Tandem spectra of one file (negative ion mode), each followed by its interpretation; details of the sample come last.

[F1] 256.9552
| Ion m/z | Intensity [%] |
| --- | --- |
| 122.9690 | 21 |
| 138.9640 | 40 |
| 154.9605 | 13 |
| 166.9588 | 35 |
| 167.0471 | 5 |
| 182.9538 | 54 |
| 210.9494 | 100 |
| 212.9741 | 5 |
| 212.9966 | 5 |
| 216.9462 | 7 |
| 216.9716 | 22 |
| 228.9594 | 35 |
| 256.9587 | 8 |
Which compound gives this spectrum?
Likely inorganic or metal-containing ion. Confidence 0.80. tR 3.1 min. CE 40.

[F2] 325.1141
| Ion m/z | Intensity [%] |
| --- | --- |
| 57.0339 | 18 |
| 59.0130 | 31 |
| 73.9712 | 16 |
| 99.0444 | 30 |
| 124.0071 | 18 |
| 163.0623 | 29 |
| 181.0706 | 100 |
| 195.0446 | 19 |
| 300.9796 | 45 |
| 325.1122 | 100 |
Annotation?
Best ion formula, uncertain: C12H21O10-. This scan alone may not settle the call. Confidence 0.79. tR 3.1 min. CE 40.

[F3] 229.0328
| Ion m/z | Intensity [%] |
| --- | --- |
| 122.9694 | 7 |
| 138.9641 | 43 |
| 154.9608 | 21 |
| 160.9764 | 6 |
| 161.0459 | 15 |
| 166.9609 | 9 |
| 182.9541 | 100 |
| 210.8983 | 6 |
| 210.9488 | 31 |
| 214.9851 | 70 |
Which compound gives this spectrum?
Likely inorganic or metal-containing ion. Confidence 0.80. The spectrum may be mixed. tR 3.1 min. CE 40.

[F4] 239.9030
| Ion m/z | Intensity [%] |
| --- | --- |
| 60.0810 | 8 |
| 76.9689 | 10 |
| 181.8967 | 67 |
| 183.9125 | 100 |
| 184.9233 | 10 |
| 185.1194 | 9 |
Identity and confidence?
Likely inorganic or metal-containing ion. Confidence 0.80. tR 3.1 min. CE 40.

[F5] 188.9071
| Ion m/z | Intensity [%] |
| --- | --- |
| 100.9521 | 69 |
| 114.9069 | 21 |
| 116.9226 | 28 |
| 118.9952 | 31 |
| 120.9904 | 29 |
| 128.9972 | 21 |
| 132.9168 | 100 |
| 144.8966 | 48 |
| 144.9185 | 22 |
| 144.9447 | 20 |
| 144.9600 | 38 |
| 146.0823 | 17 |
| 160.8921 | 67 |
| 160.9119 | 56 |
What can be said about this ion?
Likely inorganic or metal-containing ion. Confidence 0.80. The spectrum may be mixed. tR 3.1 min. CE 40.

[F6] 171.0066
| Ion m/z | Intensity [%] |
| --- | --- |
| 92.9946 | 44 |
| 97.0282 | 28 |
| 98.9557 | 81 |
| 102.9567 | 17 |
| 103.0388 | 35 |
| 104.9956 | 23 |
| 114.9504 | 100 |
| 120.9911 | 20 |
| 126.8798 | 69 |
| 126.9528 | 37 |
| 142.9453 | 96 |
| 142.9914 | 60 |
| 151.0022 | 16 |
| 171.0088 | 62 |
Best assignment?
No formula scored well. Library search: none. The spectrum may be mixed. tR 3.0 min. CE 40.

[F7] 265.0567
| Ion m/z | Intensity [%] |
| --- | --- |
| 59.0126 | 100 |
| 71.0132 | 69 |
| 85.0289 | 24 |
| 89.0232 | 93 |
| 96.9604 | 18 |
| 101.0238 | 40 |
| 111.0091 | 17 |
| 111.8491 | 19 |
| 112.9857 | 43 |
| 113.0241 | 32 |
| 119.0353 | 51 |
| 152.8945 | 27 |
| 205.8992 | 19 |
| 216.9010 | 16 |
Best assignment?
Neutral losses: C6H8O6 to 89.0232. No formula scored well. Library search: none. The spectrum may be mixed. tR 3.1 min. CE 40.

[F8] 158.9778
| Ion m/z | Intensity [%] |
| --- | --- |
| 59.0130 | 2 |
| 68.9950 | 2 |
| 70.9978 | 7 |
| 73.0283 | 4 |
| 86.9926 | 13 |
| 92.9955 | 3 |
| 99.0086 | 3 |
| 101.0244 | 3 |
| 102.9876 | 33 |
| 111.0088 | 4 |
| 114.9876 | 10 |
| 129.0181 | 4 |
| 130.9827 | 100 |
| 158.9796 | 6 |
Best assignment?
Reads as magnesium adduct ion (MgC3H3O6-). Confidence 0.86. tR 3.1 min. CE 40.

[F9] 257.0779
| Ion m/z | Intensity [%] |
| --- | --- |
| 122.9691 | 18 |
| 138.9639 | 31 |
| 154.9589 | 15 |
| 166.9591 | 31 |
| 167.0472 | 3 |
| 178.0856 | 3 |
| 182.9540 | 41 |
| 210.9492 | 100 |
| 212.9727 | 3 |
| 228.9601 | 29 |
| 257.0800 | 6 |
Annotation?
Likely inorganic or metal-containing ion. Confidence 0.80. The spectrum may be mixed. tR 3.1 min. CE 40.

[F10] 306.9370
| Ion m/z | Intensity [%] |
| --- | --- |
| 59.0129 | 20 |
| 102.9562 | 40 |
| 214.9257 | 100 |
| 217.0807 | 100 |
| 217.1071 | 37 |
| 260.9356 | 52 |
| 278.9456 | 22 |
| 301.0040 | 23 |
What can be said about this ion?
Likely inorganic or metal-containing ion. Confidence 0.80. The spectrum may be mixed. tR 3.1 min. CE 40.

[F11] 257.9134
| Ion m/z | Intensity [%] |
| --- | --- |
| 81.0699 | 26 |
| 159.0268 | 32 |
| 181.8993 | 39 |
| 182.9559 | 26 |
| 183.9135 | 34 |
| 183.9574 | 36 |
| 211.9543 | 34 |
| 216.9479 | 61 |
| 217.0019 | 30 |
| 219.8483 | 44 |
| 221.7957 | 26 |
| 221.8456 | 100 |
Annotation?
Likely inorganic or metal-containing ion. Confidence 0.65. The spectrum may be mixed. tR 3.1 min. CE 40.

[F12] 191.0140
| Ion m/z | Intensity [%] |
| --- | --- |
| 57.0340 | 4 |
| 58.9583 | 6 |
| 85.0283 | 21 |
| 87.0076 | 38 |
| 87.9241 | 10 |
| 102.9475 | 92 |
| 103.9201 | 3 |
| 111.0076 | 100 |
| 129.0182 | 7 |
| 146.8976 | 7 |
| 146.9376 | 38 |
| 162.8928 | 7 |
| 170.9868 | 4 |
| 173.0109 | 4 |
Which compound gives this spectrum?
No formula scored well. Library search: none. The spectrum may be mixed. tR 3.1 min. CE 40.

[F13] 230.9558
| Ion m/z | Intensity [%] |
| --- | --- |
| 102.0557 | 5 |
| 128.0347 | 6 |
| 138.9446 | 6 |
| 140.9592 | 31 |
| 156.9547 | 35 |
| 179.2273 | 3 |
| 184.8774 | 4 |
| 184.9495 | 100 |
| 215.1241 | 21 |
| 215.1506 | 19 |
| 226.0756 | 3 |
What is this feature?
Likely inorganic or metal-containing ion. Confidence 0.80. tR 3.1 min. CE 40.

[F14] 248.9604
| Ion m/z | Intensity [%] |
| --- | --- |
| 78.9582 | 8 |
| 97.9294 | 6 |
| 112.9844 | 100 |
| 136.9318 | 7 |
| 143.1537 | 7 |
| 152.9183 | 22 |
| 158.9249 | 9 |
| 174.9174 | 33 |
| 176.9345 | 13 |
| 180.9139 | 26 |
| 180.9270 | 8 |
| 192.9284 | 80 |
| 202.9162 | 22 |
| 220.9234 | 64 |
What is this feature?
Likely inorganic or metal-containing ion. Confidence 0.80. The spectrum may be mixed. tR 3.0 min. CE 40.

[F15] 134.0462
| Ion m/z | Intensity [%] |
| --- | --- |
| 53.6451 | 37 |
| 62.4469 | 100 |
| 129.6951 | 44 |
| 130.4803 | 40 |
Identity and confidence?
The ion is C4H8NO4-. May be an in-source fragment. Some main peaks are unassigned, so the spectrum may be mixed. tR 3.0 min. CE 40.

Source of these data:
Source: Triticum aestivum
Mass spectrometer: Thermo Q Exactive HF-X Orbitrap
This injection: extract: 80% methanol; method: negative polarity, C18; material: grain; strain: Zhoumai 22; sample source: wheat grains; cultivar: ZM22
Dataset: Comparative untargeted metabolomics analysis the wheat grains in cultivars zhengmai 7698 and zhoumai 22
